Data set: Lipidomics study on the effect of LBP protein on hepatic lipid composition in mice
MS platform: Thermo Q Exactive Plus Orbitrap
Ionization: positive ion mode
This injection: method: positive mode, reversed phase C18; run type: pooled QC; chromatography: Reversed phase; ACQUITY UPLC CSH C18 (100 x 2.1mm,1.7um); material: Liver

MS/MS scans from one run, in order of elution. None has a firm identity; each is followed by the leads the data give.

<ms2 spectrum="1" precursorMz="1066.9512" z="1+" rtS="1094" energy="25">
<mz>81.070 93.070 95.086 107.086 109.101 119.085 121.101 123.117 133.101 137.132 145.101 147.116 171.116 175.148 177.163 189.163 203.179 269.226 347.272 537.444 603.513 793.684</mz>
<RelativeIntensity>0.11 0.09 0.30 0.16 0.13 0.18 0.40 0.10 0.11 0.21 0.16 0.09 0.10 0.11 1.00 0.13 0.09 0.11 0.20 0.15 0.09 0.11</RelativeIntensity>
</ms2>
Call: Ion formula probably C72H124NO4+. This ion alone may not settle the call.
Peaks:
- 81.070: C6H9+
- 93.070: C7H9+
- 95.086: C7H11+
- 107.086: C8H11+
- 109.101: C8H13+
- 119.085: C9H11+
- 121.101: C9H13+
- 123.117: C9H15+
- 133.101: C10H13+
- 137.132: C10H17+
- 145.101: C11H13+
- 147.116: C11H15+
- 171.116: C13H15+
- 175.148: C13H19+
- 177.163: C13H21+
- 189.163: C14H21+
- 203.179: C15H23+
- 603.513: C42H67O2+
- 793.684: C56H89O2+

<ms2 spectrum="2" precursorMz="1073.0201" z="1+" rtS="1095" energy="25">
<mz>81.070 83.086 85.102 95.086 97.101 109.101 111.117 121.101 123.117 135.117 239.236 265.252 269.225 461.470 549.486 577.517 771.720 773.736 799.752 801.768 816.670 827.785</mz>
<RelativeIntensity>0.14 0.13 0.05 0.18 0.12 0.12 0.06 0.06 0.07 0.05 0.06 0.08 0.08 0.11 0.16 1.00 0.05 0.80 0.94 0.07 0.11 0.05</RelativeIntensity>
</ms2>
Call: Composition C69H134NO6+; not identified further. Class: Glycerolipids.
Peaks:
- 81.070: C6H9+
- 83.086: C6H11+
- 85.102: C6H13+
- 95.086: C7H11+
- 97.101: C7H13+
- 109.101: C8H13+
- 111.117: C8H15+
- 121.101: C9H13+
- 123.117: C9H15+
- 135.117: C10H15+
- 773.736: C51H97O4+
- 799.752: C53H99O4+
- 801.768: C53H101O4+
- 827.785: C55H103O4+

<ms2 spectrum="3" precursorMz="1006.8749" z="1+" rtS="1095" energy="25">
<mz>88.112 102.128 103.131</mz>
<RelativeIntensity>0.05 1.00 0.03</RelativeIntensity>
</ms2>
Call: Ion formula probably C63H117NNaO6+. This ion alone may not settle the call.
Peaks:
- 88.112: C5H14N+
- 102.128: C6H16N+

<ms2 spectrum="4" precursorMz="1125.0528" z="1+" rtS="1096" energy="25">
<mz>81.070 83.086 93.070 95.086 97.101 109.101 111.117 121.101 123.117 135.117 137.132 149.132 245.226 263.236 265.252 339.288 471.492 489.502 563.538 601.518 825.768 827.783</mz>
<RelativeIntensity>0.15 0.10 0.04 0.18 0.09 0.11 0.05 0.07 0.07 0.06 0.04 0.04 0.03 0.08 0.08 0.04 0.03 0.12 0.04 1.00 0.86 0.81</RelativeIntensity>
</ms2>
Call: Ion formula probably C73H138NO6+.
Peaks:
- 81.070: C6H9+
- 83.086: C6H11+
- 95.086: C7H11+
- 97.101: C7H13+
- 109.101: C8H13+
- 111.117: C8H15+
- 121.101: C9H13+
- 123.117: C9H15+
- 135.117: C10H15+
- 149.132: C11H17+
- 263.236: C18H31O+
- 489.502: C34H65O+
- 825.768: C55H101O4+
- 827.783: C55H103O4+

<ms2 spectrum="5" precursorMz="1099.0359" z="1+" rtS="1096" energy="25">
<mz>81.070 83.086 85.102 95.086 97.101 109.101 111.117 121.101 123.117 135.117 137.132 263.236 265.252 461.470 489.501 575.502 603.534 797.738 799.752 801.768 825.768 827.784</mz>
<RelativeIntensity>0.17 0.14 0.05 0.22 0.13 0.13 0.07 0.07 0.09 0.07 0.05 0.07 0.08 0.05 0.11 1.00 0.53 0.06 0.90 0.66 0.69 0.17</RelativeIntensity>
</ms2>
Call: Composition C71H136NO6+; not identified further.
Peaks:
- 81.070: C6H9+
- 83.086: C6H11+
- 85.102: C6H13+
- 95.086: C7H11+
- 97.101: C7H13+
- 109.101: C8H13+
- 111.117: C8H15+
- 121.101: C9H13+
- 123.117: C9H15+
- 135.117: C10H15+
- 137.132: C10H17+
- 263.236: C18H31O+
- 265.252: C18H33O+
- 461.470: C32H61O+
- 797.738: C53H97O4+
- 799.752: C53H99O4+
- 801.768: C53H101O4+
- 825.768: C55H101O4+
- 827.784: C55H103O4+

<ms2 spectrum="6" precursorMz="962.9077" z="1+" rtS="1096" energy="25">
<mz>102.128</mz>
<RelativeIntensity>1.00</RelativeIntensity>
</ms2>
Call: Ion formula probably C61H120NO6+.

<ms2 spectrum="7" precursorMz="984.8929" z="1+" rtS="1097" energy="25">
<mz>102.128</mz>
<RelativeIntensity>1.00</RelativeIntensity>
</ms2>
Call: Ion formula probably C63H118NO6+.

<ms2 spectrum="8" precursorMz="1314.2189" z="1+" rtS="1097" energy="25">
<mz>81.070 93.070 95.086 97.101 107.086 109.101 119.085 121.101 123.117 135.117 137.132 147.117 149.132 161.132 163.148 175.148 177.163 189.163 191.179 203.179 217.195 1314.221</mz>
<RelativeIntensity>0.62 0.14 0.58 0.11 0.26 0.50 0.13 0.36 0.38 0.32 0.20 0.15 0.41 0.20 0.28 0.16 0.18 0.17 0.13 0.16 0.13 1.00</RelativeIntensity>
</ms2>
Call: Small ions: 163.148 C12H19+, 161.132 C12H17+, 149.132 C11H17+, 147.117 C11H15+, 137.132 C10H17+, 135.117 C10H15+, 123.117 C9H15+, 121.101 C9H13+, 119.085 C9H11+, 109.101 C8H13+, 107.086 C8H11+, 97.101 C7H13+, 95.086 C7H11+, 93.070 C7H9+, 81.070 C6H9+.

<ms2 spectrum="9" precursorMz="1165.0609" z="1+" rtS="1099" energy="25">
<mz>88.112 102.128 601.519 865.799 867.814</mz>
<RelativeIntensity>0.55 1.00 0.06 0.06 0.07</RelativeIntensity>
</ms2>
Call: Small ions: 102.128 C6H16N+, 88.112 C5H14N+.

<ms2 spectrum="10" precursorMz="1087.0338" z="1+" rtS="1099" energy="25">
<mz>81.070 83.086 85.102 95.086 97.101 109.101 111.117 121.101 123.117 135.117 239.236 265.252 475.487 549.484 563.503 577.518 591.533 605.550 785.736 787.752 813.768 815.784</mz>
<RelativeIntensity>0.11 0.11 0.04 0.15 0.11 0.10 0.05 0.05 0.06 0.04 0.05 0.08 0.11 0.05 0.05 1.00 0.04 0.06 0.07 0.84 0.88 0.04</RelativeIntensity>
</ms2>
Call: Ion formula probably C70H136NO6+.
Peaks:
- 81.070: C6H9+
- 83.086: C6H11+
- 85.102: C6H13+
- 95.086: C7H11+
- 97.101: C7H13+
- 109.101: C8H13+
- 111.117: C8H15+
- 121.101: C9H13+
- 123.117: C9H15+
- 135.117: C10H15+
- 475.487: C33H63O+
- 605.550: C39H73O4+
- 787.752: C52H99O4+
- 813.768: C54H101O4+

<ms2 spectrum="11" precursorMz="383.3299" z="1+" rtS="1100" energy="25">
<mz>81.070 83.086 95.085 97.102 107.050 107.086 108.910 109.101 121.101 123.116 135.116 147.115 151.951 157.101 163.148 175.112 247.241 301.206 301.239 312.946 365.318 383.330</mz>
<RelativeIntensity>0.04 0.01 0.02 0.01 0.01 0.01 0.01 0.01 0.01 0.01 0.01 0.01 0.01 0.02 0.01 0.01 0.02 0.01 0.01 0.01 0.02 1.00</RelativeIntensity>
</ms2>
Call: Likely formula C27H42O ([M+H]+, ion C27H43O+).
Peaks:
- 81.070: C6H9+
- 83.086: C6H11+
- 95.085: C7H11+
- 97.102: C7H13+
- 107.050: C7H7O+
- 107.086: C8H11+
- 109.101: C8H13+
- 121.101: C9H13+
- 123.116: C9H15+
- 157.101: C12H13+
- 163.148: C12H19+
- 175.112: C12H15O+
- 383.330: precursor
Ranked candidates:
- 3,5-cholestadien-7-one, CC(C)CCCC(C)C1CCC2C3C(=O)C=C4C=CCCC4(C)C3CCC12C as [M+H]+ 0.51
- CC(C)CCCC(C)C1CCC2C3=CC=C4CC(=O)CCC4(C)C3CCC21C as [M+H]+ 0.13
- 7-Oxocholesterol, CC(C)CCCC(C)C1CCC2C3C(=O)C=C4CC(O)CCC4(C)C3CCC12C as [M+H-H2O]+ 0.04
- CC(C)CCCC(C)C1CCC2C3C(C=O)=C4C=CCCC4(C)C3CCC12C as [M+H]+ 0.04
- other 0.28

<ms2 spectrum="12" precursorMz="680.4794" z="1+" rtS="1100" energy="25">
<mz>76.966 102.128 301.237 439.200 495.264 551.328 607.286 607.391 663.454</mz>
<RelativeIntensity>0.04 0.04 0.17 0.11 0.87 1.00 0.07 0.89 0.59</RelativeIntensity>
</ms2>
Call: [M+NH4]+ of C42H63O4P; probably Tris(2,4-di-tert-butylphenyl)phosphate, CC(C)(C)c1ccc(OP(=O)(Oc2ccc(C(C)(C)C)cc2C(C)(C)C)Oc2ccc(C(C)(C)C)cc2C(C)(C)C)c(C(C)(C)C)c1 or a near isomer. Class: Organic phosphoric acids and derivatives.
Peaks:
- 551.328: C34H48O4P+
- 607.391: C38H56O4P+ loss of C4H11N
- 663.454: C42H64O4P+ loss of NH3
Ranked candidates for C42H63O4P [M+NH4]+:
- Tris(2,4-di-tert-butylphenyl)phosphate, CC(C)(C)c1ccc(OP(=O)(Oc2ccc(C(C)(C)C)cc2C(C)(C)C)Oc2ccc(C(C)(C)C)cc2C(C)(C)C)c(C(C)(C)C)c1 0.36
- tris(3,5-ditert-butylphenyl) phosphate, CC(C)(C)c1cc(OP(=O)(Oc2cc(C(C)(C)C)cc(C(C)(C)C)c2)Oc2cc(C(C)(C)C)cc(C(C)(C)C)c2)cc(C(C)(C)C)c1 0.04
- other 0.60

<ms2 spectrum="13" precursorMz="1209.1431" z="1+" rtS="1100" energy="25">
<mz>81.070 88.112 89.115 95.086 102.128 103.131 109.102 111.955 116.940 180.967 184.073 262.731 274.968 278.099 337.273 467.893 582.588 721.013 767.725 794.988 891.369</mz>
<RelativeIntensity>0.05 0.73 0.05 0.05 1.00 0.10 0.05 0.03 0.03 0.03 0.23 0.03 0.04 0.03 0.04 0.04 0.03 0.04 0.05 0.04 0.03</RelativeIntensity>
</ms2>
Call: Small ions: 102.128 C6H16N+, 95.086 C7H11+, 88.112 C5H14N+.

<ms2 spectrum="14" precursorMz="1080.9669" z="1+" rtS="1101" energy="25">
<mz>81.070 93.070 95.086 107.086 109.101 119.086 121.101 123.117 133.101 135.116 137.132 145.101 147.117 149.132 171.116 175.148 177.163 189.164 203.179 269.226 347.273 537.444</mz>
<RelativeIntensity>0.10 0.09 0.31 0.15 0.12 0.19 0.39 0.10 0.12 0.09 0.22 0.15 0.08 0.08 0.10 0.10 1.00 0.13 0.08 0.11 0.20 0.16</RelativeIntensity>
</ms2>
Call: Small ions: 171.116 C13H15+, 149.132 C11H17+, 147.117 C11H15+, 145.101 C11H13+, 137.132 C10H17+, 135.116 C10H15+, 133.101 C10H13+, 123.117 C9H15+, 121.101 C9H13+, 119.086 C9H11+, 109.101 C8H13+, 107.086 C8H11+, 95.086 C7H11+, 93.070 C7H9+, 81.070 C6H9+.

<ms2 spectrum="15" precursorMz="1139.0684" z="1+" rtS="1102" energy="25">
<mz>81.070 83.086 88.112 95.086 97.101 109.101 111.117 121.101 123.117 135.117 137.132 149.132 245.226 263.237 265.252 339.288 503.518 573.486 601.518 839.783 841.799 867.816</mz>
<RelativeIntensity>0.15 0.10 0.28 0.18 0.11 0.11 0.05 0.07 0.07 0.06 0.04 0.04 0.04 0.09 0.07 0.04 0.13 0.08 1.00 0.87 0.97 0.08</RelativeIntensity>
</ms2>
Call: Ion formula probably C74H140NO6+.
Peaks:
- 81.070: C6H9+
- 83.086: C6H11+
- 95.086: C7H11+
- 97.101: C7H13+
- 109.101: C8H13+
- 111.117: C8H15+
- 121.101: C9H13+
- 123.117: C9H15+
- 135.117: C10H15+
- 137.132: C10H17+
- 149.132: C11H17+
- 263.237: C18H31O+
- 503.518: C35H67O+
- 839.783: C56H103O4+
- 841.799: C56H105O4+
- 867.816: C58H107O4+

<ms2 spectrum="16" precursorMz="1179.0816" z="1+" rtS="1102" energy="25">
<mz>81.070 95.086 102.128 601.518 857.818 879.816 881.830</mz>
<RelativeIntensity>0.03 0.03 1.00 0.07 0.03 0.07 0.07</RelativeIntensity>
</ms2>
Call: Ion formula probably C77H142NO6+. What was isolated is the M+2 isotope of that ion.

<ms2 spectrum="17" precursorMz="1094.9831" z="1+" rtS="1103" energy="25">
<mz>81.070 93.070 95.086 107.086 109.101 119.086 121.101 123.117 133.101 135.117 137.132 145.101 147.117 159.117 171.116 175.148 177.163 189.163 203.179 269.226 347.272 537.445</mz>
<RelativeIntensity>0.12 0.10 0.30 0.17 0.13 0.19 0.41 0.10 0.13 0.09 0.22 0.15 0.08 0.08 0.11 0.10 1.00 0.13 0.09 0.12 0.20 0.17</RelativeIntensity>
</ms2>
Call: Small ions: 171.116 C13H15+, 159.117 C12H15+, 147.117 C11H15+, 145.101 C11H13+, 137.132 C10H17+, 135.117 C10H15+, 133.101 C10H13+, 123.117 C9H15+, 121.101 C9H13+, 119.086 C9H11+, 109.101 C8H13+, 107.086 C8H11+, 95.086 C7H11+, 93.070 C7H9+, 81.070 C6H9+.

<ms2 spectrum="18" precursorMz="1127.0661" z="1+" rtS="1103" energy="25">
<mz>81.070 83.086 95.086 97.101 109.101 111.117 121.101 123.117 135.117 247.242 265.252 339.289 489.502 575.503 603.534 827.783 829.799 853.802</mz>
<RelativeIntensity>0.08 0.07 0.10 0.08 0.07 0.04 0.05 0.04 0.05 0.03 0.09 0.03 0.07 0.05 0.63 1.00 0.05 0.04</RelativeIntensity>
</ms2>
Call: Ion formula probably C73H140NO6+.
Peaks:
- 81.070: C6H9+
- 83.086: C6H11+
- 95.086: C7H11+
- 97.101: C7H13+
- 109.101: C8H13+
- 111.117: C8H15+
- 121.101: C9H13+
- 135.117: C10H15+
- 265.252: C18H33O+
- 489.502: C34H65O+
- 827.783: C55H103O4+
- 829.799: C55H105O4+

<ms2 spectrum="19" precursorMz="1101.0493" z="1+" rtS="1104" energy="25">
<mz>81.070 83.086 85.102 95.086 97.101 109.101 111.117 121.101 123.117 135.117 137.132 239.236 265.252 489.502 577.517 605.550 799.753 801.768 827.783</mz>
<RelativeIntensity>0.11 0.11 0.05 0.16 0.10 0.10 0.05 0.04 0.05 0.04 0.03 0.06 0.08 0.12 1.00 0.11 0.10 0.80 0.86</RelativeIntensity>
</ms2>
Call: Composition C71H138NO6+; not identified further.
Peaks:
- 81.070: C6H9+
- 83.086: C6H11+
- 85.102: C6H13+
- 95.086: C7H11+
- 97.101: C7H13+
- 109.101: C8H13+
- 111.117: C8H15+
- 121.101: C9H13+
- 123.117: C9H15+
- 135.117: C10H15+
- 239.236: C16H31O+
- 265.252: C18H33O+
- 489.502: C34H65O+
- 799.753: C53H99O4+
- 801.768: C53H101O4+
- 827.783: C55H103O4+

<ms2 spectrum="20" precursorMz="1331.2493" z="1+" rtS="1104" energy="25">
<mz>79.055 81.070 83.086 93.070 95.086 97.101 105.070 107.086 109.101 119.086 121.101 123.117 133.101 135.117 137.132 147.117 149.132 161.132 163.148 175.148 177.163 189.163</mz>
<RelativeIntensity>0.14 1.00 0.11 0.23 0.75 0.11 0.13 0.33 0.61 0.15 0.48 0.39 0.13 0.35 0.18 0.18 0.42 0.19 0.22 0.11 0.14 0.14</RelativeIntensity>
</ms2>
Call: Small ions: 163.148 C12H19+, 161.132 C12H17+, 149.132 C11H17+, 147.117 C11H15+, 137.132 C10H17+, 135.117 C10H15+, 133.101 C10H13+, 123.117 C9H15+, 121.101 C9H13+, 119.086 C9H11+, 109.101 C8H13+, 107.086 C8H11+, 105.070 C8H9+, 97.101 C7H13+, 95.086 C7H11+, 93.070 C7H9+, 83.086 C6H11+, 81.070 C6H9+, 79.055 C6H7+.

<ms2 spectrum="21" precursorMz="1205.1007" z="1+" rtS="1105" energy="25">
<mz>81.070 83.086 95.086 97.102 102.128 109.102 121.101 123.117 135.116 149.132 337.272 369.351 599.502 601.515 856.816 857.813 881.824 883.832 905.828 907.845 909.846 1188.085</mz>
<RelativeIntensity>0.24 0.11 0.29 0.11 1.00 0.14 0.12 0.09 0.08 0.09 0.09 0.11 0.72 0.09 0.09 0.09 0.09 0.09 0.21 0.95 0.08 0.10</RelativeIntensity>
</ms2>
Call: Small ions: 149.132 C11H17+, 135.116 C10H15+, 123.117 C9H15+, 121.101 C9H13+, 109.102 C8H13+, 102.128 C6H16N+, 97.102 C7H13+, 95.086 C7H11+, 83.086 C6H11+, 81.070 C6H9+.

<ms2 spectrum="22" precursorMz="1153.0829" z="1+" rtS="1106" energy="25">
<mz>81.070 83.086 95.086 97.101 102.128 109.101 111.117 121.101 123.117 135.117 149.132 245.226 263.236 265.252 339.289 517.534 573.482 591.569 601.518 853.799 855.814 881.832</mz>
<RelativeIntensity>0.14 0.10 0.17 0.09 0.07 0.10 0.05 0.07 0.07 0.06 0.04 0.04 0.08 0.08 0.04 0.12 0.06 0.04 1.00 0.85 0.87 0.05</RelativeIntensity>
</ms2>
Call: Ion formula probably C75H142NO6+.
Peaks:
- 81.070: C6H9+
- 83.086: C6H11+
- 95.086: C7H11+
- 97.101: C7H13+
- 109.101: C8H13+
- 111.117: C8H15+
- 121.101: C9H13+
- 123.117: C9H15+
- 135.117: C10H15+
- 149.132: C11H17+
- 263.236: C18H31O+
- 265.252: C18H33O+
- 517.534: C36H69O+
- 853.799: C57H105O4+
- 855.814: C57H107O4+
- 881.832: C59H109O4+
